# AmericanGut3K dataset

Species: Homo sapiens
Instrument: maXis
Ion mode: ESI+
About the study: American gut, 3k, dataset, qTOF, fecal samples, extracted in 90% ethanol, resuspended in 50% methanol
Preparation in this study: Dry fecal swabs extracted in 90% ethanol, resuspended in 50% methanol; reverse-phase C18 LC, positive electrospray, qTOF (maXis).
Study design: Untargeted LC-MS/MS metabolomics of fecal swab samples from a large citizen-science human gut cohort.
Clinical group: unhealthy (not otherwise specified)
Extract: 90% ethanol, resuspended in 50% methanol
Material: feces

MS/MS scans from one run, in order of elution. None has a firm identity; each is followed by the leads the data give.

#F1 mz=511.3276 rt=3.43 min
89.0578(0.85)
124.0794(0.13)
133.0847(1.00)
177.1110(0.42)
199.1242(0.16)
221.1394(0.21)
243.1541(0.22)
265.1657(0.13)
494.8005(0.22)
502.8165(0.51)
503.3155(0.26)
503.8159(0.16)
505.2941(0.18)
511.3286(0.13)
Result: Ion formula probably C28H47O8+. This scan alone may not settle the call. Some main peaks are unassigned, so the spectrum may be mixed.

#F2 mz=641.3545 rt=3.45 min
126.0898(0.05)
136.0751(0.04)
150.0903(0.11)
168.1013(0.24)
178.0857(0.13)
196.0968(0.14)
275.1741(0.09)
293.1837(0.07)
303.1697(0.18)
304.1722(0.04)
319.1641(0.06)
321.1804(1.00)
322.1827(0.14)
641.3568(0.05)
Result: Ion formula probably C34H49N4O8+. Another ion of the same compound would help confirm this.
Fragment ions: 641.3568 C34H49N4O8+ precursor | 321.1804 C17H25N2O4+ | 319.1641 C17H23N2O4+ | 303.1697 C17H23N2O3+ | 293.1837 C16H25N2O3+ | 275.1741 C16H23N2O2+ | 196.0968 C10H14NO3+ | 178.0857 C10H12NO2+ | 168.1013 C9H14NO2+ | 150.0903 C9H12NO+ | 136.0751 C8H10NO+

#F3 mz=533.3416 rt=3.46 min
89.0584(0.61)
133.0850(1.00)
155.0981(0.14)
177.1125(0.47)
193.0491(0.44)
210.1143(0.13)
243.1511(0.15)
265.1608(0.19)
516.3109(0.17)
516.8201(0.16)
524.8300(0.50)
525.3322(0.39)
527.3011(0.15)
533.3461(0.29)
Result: Not annotated.

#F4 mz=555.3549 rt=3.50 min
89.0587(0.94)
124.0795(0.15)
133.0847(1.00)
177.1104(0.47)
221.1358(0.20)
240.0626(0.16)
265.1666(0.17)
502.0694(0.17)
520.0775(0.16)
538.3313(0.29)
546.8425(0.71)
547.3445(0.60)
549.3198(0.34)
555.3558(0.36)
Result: Ion formula probably C30H51O9+. This scan alone may not settle the call.

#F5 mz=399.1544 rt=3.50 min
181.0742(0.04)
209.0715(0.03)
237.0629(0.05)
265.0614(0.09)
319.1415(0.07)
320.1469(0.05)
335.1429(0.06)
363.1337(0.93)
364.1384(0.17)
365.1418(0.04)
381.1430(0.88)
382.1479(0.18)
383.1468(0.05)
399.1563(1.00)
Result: C21H23N2O6+; most likely C21H22N2O6 as [M+H]+. No structure assigned.
Fragment ions: 399.1563 C21H23N2O6+ precursor | 381.1430 C21H21N2O5+ loss of H2O | 363.1337 C21H19N2O4+ loss of 2 H2O | 265.0614 C15H9N2O3+ loss of C6H14O3

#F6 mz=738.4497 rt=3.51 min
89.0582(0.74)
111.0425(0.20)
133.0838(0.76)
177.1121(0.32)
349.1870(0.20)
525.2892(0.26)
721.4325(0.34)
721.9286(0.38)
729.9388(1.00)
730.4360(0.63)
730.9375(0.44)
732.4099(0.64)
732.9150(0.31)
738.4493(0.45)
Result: Unknown.

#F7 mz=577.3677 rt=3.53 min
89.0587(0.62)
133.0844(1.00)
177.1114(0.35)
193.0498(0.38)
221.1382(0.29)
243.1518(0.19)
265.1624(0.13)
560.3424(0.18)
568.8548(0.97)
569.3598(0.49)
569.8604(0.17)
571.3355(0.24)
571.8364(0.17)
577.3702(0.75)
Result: Precursor loses NH3 to 560.3424. Fragments with one fitting formula: 89.0587 C4H9O2+. Possible markers: 89.0587 (polyethylene glycol unit).

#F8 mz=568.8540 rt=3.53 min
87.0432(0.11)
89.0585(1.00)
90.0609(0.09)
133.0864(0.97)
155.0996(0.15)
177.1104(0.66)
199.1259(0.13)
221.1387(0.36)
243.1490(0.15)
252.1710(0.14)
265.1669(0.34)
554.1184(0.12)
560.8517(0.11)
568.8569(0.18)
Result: Fragments with one fitting formula: 133.0864 C6H13O3+, 89.0585 C4H9O2+, 87.0432 C4H7O2+. Possible markers: 133.0864 (polyethylene glycol unit), 89.0585 (polyethylene glycol unit).

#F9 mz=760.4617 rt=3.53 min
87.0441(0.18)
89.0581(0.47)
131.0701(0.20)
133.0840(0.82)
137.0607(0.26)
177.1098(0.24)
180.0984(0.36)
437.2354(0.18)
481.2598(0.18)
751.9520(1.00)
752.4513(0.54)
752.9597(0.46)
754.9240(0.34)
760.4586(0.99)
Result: Fragments with one fitting formula: 87.0441 C4H7O2+.

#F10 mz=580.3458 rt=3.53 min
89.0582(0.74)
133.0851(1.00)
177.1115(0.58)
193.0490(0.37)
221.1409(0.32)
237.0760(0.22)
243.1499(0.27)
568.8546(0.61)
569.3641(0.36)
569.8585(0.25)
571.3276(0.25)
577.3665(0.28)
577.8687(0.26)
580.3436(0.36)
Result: No confident match or formula.

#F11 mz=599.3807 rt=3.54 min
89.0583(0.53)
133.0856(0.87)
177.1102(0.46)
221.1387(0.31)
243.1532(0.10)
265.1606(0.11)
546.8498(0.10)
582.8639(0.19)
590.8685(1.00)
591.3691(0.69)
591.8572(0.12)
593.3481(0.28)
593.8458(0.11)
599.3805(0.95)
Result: Unassigned.

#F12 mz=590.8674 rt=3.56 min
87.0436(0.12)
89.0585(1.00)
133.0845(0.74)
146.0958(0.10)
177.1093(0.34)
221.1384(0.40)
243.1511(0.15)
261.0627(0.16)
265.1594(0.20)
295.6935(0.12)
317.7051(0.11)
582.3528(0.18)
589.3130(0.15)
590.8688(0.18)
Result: Fragments with one fitting formula: 146.0958 C10H12N+, 89.0585 C4H9O2+, 87.0436 C4H7O2+. Possible markers: 89.0585 (polyethylene glycol unit).

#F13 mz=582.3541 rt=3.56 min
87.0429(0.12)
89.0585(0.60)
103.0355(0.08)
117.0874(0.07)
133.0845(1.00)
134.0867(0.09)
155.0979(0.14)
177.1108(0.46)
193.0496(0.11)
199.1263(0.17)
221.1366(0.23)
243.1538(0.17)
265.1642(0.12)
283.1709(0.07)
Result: Fragments with one fitting formula: 89.0585 C4H9O2+, 87.0429 C4H7O2+. Possible markers: 89.0585 (polyethylene glycol unit).

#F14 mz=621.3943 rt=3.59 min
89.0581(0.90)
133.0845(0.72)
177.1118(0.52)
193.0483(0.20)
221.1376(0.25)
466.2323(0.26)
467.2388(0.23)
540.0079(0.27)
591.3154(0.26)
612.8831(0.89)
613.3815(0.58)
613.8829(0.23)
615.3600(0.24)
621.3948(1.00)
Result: Ion formula probably C30H57N2O11+. Another ion of the same compound would help confirm this. Some main peaks are unassigned, so the spectrum may be mixed.

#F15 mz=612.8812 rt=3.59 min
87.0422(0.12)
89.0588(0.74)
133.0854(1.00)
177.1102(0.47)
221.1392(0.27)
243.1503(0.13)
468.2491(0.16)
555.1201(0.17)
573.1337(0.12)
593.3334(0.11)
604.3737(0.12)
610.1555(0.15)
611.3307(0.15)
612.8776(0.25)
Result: Fragments with one fitting formula: 89.0588 C4H9O2+. Possible markers: 89.0588 (polyethylene glycol unit).

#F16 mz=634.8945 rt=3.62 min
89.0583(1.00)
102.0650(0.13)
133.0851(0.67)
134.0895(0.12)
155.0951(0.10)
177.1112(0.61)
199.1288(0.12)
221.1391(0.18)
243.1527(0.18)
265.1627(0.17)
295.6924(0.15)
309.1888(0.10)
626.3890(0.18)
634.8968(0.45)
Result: Fragments with one fitting formula: 102.0650 C3H8N3O+.

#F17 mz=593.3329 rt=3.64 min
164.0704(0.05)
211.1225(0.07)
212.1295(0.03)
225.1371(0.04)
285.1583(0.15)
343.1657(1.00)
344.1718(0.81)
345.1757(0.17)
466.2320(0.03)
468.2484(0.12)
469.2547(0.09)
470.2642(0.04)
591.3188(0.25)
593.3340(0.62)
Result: C33H45N4O6+; most likely C33H44N4O6 as [M+H]+. No structure assigned. Likely class: Tetrapyrroles and derivatives.
Chance of each structure for C33H44N4O6 [M+H]+: CCC1=C(C)C(=O)NC1CC1=NC(=Cc2[nH]c(CC3NC(=O)C(CC)C3C)c(C)c2CCC(=O)O)C(CCC(=O)O)=C1C (in silico): 12% | CCC=C(C)C(Cc1[nH]c(C=C2N=C(CC3NC(=O)C(C)=C3CC)C(C)=C2CCC(=O)O)c(CCC(=O)O)c1C)NC=O: 4% | none of these: 84%
Fragment ions: 593.3340 C33H45N4O6+ precursor | 469.2547 C28H37O6+ loss of C5H8N4 | 468.2484 C26H34N3O5+ loss of C7H11NO | 344.1718 C19H24N2O4+• | 343.1657 C19H23N2O4+ | 285.1583 C17H21N2O2+ | 225.1371 C15H17N2+ | 211.1225 C14H15N2+ | 164.0704 C9H10NO2+

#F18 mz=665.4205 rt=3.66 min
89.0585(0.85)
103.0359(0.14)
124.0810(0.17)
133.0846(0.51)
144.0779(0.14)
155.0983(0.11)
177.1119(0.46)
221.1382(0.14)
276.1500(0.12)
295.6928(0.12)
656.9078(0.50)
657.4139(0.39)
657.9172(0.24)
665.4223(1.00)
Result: Ion formula probably C32H66KO11+. This scan alone may not settle the call.

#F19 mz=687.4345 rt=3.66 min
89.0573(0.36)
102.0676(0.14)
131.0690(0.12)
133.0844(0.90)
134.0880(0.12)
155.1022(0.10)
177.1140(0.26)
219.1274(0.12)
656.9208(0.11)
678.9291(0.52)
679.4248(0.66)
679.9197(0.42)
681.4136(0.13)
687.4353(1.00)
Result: Unassigned.

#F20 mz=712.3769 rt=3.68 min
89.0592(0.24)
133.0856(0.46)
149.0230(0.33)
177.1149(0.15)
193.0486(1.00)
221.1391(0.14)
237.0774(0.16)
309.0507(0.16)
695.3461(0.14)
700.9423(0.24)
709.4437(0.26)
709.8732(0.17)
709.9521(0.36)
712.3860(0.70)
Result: Precursor loses NH3 to 695.3461. Fragments with one fitting formula: 89.0592 C4H9O2+. Possible markers: 89.0592 (polyethylene glycol unit).

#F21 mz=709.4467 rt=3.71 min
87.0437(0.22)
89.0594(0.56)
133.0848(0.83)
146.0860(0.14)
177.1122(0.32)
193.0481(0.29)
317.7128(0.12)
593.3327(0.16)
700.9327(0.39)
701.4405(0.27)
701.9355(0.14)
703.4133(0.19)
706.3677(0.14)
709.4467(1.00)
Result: Ion formula probably C34H65N2O13+. Another ion of the same compound would help confirm this.
Fragment ions: 709.4467 C34H65N2O13+ precursor | 193.0481 C10H9O4+ | 177.1122 C8H17O4+ | 133.0848 C6H13O3+ | 89.0594 C4H9O2+ | 87.0437 C4H7O2+

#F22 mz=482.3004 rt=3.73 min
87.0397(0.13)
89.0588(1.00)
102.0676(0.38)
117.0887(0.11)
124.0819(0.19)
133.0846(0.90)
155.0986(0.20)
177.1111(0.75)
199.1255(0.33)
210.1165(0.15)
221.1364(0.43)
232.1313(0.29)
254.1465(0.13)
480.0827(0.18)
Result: Fragments with one fitting formula: 89.0588 C4H9O2+. Possible markers: 89.0588 (polyethylene glycol unit).

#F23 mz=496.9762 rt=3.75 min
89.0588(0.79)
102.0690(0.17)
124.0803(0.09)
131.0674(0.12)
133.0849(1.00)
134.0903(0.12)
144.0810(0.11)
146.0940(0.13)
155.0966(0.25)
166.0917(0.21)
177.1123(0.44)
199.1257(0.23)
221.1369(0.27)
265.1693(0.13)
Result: Fragments with one fitting formula: 144.0810 C10H10N+, 89.0588 C4H9O2+. Possible markers: 89.0588 (polyethylene glycol unit).

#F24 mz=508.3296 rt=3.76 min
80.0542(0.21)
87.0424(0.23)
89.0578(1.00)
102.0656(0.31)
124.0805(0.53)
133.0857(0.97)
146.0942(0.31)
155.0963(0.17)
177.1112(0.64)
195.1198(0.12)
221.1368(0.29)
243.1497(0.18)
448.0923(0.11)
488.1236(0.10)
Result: Ion formula probably C28H46NO7+. This scan alone may not settle the call. Some main peaks are unassigned, so the spectrum may be mixed.

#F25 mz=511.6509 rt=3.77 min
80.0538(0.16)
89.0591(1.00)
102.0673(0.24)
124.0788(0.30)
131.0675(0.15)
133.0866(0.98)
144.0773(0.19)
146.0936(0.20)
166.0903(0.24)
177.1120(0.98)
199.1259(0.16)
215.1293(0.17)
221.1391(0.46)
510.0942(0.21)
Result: Fragments with one fitting formula: 133.0866 C6H13O3+, 89.0591 C4H9O2+. Possible markers: 133.0866 (polyethylene glycol unit), 89.0591 (polyethylene glycol unit).

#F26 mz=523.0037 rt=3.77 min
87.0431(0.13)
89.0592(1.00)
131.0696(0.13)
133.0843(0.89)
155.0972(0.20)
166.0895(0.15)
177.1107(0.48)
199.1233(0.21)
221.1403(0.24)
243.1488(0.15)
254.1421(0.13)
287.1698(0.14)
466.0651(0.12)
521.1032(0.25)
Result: Fragments with one fitting formula: 89.0592 C4H9O2+, 87.0431 C4H7O2+. Possible markers: 89.0592 (polyethylene glycol unit).

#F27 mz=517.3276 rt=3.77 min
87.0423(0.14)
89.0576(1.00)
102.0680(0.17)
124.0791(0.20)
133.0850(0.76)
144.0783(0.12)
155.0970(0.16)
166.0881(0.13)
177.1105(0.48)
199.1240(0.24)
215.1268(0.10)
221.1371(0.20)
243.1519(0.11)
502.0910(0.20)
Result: Ion formula probably C27H50O7P+. This scan alone may not settle the call.

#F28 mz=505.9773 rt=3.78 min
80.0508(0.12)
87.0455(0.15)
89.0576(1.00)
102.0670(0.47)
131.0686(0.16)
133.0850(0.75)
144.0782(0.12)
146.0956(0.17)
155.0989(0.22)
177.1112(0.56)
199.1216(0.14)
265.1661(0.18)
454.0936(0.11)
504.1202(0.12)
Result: Fragments with one fitting formula: 146.0956 C10H12N+.

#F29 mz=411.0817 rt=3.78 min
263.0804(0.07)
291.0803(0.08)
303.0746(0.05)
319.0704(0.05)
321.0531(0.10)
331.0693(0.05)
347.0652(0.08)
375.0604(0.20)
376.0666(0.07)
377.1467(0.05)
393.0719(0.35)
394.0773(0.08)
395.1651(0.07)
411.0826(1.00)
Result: Ion formula probably C20H15N2O8+.
Chance of each structure for C20H14N2O8 [M+H]+: O=C1C=C(Nc2ccc(O)c(C(=O)O)c2)C(=O)C=C1Nc1ccc(O)c(C(=O)O)c1: 13% | O=C(O)c1cc(C(=O)O)cc(C2=CNN(c3cc(C(=O)O)cc(C(=O)O)c3)C=C2)c1: 5% | CC(C(=O)O)N1C(=O)c2ccc3c4c(ccc(c24)C1=O)C(=O)N(C(C)C(=O)O)C3=O: 4% | none of these: 78%
Fragment ions: 411.0826 C20H15N2O8+ precursor | 393.0719 C20H13N2O7+ loss of H2O | 375.0604 C20H11N2O6+ loss of 2 H2O | 347.0652 C19H11N2O5+ loss of CH2O2 + H2O | 331.0693 C19H11N2O4+ loss of CH4O4 | 319.0704 C18H11N2O4+ loss of C2H4O4 | 303.0746 C18H11N2O3+ loss of C2H4O5 | 263.0804 C16H11N2O2+ loss of C4H4O6
